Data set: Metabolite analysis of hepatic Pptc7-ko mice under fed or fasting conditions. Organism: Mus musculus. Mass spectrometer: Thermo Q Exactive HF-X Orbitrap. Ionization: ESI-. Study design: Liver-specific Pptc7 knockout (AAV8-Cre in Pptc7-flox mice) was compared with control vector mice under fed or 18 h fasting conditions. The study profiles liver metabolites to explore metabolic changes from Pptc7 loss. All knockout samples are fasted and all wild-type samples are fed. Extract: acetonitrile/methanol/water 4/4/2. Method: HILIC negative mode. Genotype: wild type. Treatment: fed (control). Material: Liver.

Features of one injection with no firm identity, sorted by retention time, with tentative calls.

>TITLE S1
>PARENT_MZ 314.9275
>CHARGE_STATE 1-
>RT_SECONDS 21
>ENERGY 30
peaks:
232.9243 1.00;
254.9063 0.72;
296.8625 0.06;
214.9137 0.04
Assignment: Reads as inorganic or metal-containing ion.

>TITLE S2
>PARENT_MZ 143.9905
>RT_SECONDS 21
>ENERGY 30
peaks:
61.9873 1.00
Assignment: Probably not a sample metabolite as such: salt cluster ion, C2H3NO5Na-. A better scan would help confirm this.

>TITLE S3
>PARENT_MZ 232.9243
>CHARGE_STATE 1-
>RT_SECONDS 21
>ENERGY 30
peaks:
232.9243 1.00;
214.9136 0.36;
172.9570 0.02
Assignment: Reads as inorganic or metal-containing ion.
